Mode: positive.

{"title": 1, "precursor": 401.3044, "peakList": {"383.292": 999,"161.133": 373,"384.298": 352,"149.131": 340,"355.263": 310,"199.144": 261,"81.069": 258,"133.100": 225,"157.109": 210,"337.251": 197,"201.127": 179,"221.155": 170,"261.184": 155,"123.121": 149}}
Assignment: Mass differences fit H2O to 383.292, C2H6O to 355.263. By mass alone: 149.131 C11H17+, 133.100 C10H13+. No formula scored well. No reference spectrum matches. tR 6.5 min.

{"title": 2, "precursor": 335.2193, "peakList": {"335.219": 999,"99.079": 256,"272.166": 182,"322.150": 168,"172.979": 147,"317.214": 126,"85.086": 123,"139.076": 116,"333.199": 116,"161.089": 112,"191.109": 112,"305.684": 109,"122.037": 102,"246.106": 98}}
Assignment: Ion formula probably C18H32NaO4+. The call may need more than this one scan. tR 6.5 min.

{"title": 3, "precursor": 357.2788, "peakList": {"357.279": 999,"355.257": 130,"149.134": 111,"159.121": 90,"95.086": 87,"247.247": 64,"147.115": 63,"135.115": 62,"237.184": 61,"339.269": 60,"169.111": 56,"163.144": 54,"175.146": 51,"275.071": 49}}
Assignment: Ion formula probably C24H37O2+. tR 6.6 min.

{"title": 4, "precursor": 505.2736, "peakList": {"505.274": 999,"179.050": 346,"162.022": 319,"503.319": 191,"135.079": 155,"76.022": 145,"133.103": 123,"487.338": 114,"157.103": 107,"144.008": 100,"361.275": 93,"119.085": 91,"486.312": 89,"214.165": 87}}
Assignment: By mass alone: 119.085 C9H11+. No formula scored well. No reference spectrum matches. tR 6.6 min.

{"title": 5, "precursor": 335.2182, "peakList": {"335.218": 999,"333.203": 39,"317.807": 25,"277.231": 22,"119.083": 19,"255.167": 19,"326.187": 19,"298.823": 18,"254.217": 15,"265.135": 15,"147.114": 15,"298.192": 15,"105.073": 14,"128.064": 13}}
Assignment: Ion formula probably C18H32NaO4+. The call may need more than this one scan. tR 6.6 min.

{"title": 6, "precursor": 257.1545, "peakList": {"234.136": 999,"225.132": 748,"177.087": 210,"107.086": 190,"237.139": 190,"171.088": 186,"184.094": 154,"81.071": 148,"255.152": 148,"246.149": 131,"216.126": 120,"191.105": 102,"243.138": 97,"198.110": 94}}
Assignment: No formula scored well. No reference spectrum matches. tR 6.7 min.

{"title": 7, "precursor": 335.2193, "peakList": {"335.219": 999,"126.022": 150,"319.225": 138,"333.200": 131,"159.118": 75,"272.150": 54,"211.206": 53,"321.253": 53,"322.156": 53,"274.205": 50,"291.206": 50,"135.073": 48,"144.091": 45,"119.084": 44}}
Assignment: Ion formula probably C18H32NaO4+. tR 6.7 min.

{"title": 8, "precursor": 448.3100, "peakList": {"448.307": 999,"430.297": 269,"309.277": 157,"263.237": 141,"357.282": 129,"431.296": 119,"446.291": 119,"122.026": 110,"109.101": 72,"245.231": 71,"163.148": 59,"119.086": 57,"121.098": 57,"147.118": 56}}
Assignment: Ion formula probably C23H46NO5S+. A better scan would help confirm this. tR 6.8 min.

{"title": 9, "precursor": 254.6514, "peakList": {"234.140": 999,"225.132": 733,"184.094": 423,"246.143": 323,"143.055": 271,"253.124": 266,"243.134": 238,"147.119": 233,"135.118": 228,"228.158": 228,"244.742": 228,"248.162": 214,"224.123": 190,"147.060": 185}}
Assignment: No formula scored well. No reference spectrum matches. tR 6.8 min.

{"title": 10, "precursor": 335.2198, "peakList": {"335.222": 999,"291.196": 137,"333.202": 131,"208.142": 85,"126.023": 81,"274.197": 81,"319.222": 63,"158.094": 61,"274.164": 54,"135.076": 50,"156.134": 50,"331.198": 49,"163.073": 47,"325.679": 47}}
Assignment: No formula scored well. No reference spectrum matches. tR 6.8 min.

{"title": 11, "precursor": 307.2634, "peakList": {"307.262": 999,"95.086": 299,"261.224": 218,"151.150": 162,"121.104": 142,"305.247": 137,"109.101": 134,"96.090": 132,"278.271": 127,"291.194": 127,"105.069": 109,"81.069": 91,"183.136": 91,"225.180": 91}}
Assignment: The ion is C20H35O2+. tR 6.8 min.

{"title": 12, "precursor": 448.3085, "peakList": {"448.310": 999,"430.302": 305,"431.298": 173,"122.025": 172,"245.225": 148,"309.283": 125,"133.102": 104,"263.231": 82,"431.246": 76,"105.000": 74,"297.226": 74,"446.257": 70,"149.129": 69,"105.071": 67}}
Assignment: No formula scored well. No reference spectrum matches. tR 6.8 min.

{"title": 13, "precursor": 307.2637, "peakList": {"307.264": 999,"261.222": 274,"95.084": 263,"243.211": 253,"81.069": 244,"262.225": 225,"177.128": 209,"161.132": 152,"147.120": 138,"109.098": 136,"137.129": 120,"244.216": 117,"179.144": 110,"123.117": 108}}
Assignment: Mass differences fit C2H6O to 261.222. By mass alone: 161.132 C12H17+, 123.117 C9H15+. No formula scored well. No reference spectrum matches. tR 6.8 min.

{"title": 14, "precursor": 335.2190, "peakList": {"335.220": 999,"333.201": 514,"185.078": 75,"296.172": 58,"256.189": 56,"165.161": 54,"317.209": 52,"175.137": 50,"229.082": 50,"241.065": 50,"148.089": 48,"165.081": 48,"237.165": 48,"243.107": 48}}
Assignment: Ion formula probably C18H32NaO4+. tR 6.8 min.

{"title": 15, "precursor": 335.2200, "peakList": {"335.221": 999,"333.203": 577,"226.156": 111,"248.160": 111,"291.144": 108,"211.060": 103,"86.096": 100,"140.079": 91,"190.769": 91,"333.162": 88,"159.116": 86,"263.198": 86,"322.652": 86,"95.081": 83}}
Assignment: By mass alone: 159.116 C12H15+, 86.096 C5H12N+. No formula scored well. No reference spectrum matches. tR 6.8 min.

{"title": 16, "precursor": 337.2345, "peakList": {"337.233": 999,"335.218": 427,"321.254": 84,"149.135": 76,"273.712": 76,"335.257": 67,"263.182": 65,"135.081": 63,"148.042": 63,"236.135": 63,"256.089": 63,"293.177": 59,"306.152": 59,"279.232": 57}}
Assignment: Ion formula probably C18H34NaO4+. tR 6.9 min.

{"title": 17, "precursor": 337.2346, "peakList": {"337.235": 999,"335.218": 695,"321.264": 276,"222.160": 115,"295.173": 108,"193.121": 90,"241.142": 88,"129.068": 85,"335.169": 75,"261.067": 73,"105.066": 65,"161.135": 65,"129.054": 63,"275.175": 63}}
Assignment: Ion formula probably C18H34NaO4+. tR 6.9 min.

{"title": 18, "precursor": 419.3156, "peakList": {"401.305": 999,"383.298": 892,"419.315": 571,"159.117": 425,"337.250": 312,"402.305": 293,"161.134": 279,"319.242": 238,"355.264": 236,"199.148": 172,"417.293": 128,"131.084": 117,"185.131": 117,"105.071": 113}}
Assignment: The ion is C26H43O4+. A better scan would help confirm this. tR 6.9 min.

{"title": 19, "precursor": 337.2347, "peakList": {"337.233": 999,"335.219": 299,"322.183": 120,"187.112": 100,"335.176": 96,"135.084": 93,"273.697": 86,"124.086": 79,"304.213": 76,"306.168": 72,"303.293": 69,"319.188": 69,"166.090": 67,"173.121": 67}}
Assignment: By mass alone: 124.086 C6H10N3+. No formula scored well. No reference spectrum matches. tR 6.9 min.

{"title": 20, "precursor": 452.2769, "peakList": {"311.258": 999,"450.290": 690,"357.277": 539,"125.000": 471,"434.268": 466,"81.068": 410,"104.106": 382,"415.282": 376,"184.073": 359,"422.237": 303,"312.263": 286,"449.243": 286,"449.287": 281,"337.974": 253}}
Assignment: Ion formula probably C21H43NO7P+. tR 6.9 min.

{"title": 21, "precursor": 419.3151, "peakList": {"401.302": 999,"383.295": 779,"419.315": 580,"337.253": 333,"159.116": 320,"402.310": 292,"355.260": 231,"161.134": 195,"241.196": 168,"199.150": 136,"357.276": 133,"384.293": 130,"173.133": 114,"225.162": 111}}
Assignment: The ion is C26H43O4+. A better scan would help confirm this. tR 6.9 min.

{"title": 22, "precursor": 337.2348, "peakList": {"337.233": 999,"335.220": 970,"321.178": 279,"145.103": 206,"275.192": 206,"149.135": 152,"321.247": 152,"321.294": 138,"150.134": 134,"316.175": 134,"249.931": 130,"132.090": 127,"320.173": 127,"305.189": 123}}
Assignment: Ion formula probably C18H34NaO4+. The call may need more than this one scan. tR 6.9 min.

{"title": 23, "precursor": 484.2674, "peakList": {"184.074": [999, "C5H15NO4P+"],"299.258": [989, "C18H35O3+ loss of C3H8NO6P"],"482.329": 566,"466.252": 383,"300.259": 354,"379.223": [292, "C18H36O6P+ loss of C3H7NO3"],"312.253": [289, "C18H34NO3+ loss of C3H9O6P"],"173.018": 232,"88.040": [225, "C3H6NO2+"],"106.050": [208, "C3H8NO3+"],"279.232": [195, "C18H31O2+"],"467.261": 193,"90.057": 168,"125.094": 158}}
Assignment: A weak lead: LPS 15:0, C21H42NO9P, [M+H]+. Estimated probability 0.61. tR 6.9 min.

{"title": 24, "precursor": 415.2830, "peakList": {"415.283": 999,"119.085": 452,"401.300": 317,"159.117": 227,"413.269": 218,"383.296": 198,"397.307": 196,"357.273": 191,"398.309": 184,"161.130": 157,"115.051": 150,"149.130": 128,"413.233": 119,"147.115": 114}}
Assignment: By mass alone: 119.085 C9H11+. No formula scored well. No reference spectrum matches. tR 6.9 min.

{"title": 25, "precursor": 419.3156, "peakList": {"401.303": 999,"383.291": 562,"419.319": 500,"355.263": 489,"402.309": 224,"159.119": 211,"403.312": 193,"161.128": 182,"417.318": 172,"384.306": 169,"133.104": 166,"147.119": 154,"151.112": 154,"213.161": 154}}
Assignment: Mass differences fit H2O to 401.303. By mass alone: 151.112 C10H15O+. No formula scored well. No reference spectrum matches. tR 6.9 min.

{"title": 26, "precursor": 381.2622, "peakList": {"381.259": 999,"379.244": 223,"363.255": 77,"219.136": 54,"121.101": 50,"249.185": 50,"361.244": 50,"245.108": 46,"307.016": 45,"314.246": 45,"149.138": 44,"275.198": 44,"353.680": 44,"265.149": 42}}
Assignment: By mass alone: 121.101 C9H13+. No formula scored well. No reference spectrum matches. tR 6.9 min.

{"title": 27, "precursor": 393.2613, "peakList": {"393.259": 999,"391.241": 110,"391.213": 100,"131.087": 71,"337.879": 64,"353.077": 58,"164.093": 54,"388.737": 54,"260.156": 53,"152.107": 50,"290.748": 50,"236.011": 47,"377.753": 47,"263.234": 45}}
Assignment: Ion formula probably C21H38NaO5+. A better scan would help confirm this. tR 6.9 min.

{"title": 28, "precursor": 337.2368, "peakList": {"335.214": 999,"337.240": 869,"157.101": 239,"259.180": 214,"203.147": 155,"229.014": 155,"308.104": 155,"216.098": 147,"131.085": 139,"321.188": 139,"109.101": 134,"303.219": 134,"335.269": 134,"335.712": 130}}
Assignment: By mass alone: 131.085 C10H11+, 109.101 C8H13+. No formula scored well. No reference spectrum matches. tR 7.0 min.

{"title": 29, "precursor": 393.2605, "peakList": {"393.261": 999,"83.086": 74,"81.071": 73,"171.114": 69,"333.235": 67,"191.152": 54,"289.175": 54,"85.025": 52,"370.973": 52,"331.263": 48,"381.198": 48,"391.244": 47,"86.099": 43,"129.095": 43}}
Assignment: Ion formula probably C21H38NaO5+. A better scan would help confirm this. tR 7.0 min.

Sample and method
Organism: Mus musculus
Instrument: maXis
Study design: Fecal metabolomics of mice on high-fat or normal chow diet across NAFLD, NASH and HCC models, including knockouts of immune genes (Iga, Cd8a, Rag1) and antibiotic treatment. The design compares immune-deficient mice with wild-type controls and diets.
Sample metadata: treatment: high-fat diet; method: reverse phase C18, ESI positive, maXis Impact HD; health: HCC; antibiotics: none; strain: C57Bl/6; extract: ethanol-water (9:1); material: feces; time: 11 months
Title: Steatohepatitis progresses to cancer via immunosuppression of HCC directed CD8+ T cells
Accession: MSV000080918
